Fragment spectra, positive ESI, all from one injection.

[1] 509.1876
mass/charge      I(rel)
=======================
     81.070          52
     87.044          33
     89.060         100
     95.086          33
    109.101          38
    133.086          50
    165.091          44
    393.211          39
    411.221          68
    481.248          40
By mass alone: 165.091 C10H13O2+, 109.101 C8H13+, 95.086 C7H11+, 89.060 C4H9O2+, 87.044 C4H7O2+, 81.070 C6H9+. Often a marker: 89.060 (polyethylene glycol unit); isomers are possible. No formula scored well. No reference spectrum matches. Elutes at 266 s.

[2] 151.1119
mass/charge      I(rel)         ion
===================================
     69.070          52 C5H9+ (C5H6O lost)
     81.070          42 C6H9+ (C4H6O lost)
     93.070          56 C7H9+ (C3H6O lost)
     95.049          32 C6H7O+ (C4H8 lost)
     95.086          40 C7H11+ (C3H4O lost)
    100.024          54
    107.086          80 C8H11+ (C2H4O lost)
    109.101          48 C8H13+ (C2H2O lost)
    128.019         100
    151.112          65 precursor
Ion formula C10H15O+; adduct and structure open. Confidence 1.00. Elutes at 264 s.

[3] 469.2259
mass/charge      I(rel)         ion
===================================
     81.070          43     C6H9+
     85.065          11    C5H9O+
     89.060          18
     95.086          19    C7H11+
     99.080          15   C6H11O+
    107.086          13    C8H11+
    121.101          12    C9H13+
    133.101          14
    143.107          37  C8H15O2+
    371.258         100 C24H35O3+ (H2O4S lost)
Best ion formula, uncertain: C24H37O7S+. Confidence 0.54. Elutes at 267 s.
Ranked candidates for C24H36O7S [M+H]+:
  10% CC(CCC(=O)O)C1CCC2C3C(=O)C=C4CC(OS(=O)(=O)O)CCC4(C)C3CCC12C (in silico)
  90% none of these

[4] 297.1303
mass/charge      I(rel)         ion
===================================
     67.055           6     C5H7+
     93.070           2
     95.086          94    C7H11+
     96.089           3
    155.107          10  C9H15O2+
    177.089           2
    215.128           8 C11H19O4+ (C2H3NaO2 lost)
    237.110          39 C11H18NaO4+ (C2H4O2 lost)
    297.131         100 precursor
Ion C13H22NaO6+, likely [M+Na]+ of C13H22O6; structure open. Confidence 0.87. Elutes at 267 s.
Ranked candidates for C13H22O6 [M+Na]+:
  5% (3,5-diacetyloxy-2,4-dimethylpentyl) acetate, CC(=O)OCC(C)C(OC(C)=O)C(C)COC(C)=O
  5% 2,2-bis(acetyloxymethyl)pentyl acetate, CCCC(COC(C)=O)(COC(C)=O)COC(C)=O
  4% 4,7-diacetyloxyheptyl acetate, CC(=O)OCCCC(CCCOC(C)=O)OC(C)=O
  86% none of these

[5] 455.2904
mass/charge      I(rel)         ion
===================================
    107.083           5
    109.073           6
    391.276           8 C26H35N2O+ (CH2O2 + H2O lost)
    393.291          14 C26H37N2O+ (CH2O3 lost)
    401.260           8 C27H33N2O+ (3 H2O lost)
    419.270          42 C27H35N2O2+ (2 H2O lost)
    420.273           6
    437.280         100 C27H37N2O3+ (H2O lost)
    438.283          12
    455.291          77 precursor
Ion C27H39N2O4+, likely [M+H]+ of C27H38N2O4; structure open. Confidence 0.79. Elutes at 264 s.

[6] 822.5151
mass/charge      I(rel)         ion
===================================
    303.210           7   C23H27+
    321.221          30  C23H29O+
    339.232          24 C23H31O2+
    349.217          26 C24H29O2+
    367.227          55 C24H31O3+
    385.238         100 C24H33O4+
    386.241          10
    403.248          90 C24H35O5+
    404.252           9
    420.275          15 C24H38NO5+
[2M+NH4]+ of C24H34O5; a weak lead is Dehydrocholic acid, CC(CCC(=O)O)C1CCC2C3C(=O)CC4CC(=O)CCC4(C)C3CC(=O)C12C or something close to it. Another ion of the same compound would help confirm this. Confidence 0.54. Elutes at 269 s.

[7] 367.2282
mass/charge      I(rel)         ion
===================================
     95.086          18    C7H11+
    123.081          24   C8H11O+
    195.117          23   C15H15+
    197.133          34   C15H17+
    243.138          15 C16H19O2+
    307.115          25
    307.152          19
    321.221          58 C23H29O+ (CH2O2 lost)
    349.217          33 C24H29O2+ (H2O lost)
    367.226         100 precursor
[M+H-2H2O]+ of C24H34O5; a weak lead is Dehydrocholic acid, CC(CCC(=O)O)C1CCC2C3C(=O)CC4CC(=O)CCC4(C)C3CC(=O)C12C or something close to it. Class: Steroids and steroid derivatives. Confidence 0.56. Elutes at 269 s.
Ranked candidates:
  26% Dehydrocholic acid, CC(CCC(=O)O)C1CCC2C3C(=O)CC4CC(=O)CCC4(C)C3CC(=O)C12C as [M+H-2H2O]+
  7% CC(CCC(=O)O)C1CCC2C3CC(=O)C4CC(=O)CCC4(C)C3CC(=O)C12C as [M+H-2H2O]+
  4% CC12CCC3C(=C1CCC2c1ccc(=O)oc1)CCC1CC(=O)CCC13C as [M+H]+
  63% none of these

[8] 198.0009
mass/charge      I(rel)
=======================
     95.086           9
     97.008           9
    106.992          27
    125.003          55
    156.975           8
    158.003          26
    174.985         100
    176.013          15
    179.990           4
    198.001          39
Reads as calcium adduct ion (CaC5H8N3OS+). Confidence 0.56. Elutes at 266 s.

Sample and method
Species: Homo sapiens
Instrument: Q Exactive
Study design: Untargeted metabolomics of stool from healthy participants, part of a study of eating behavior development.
Method: C18 RP-UHPLC, Q Exactive, positive mode
Clinical group: healthy
Extract: ethanol-water (9:1)
Material: stool
Data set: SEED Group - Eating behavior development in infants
Tags: Metabolomics
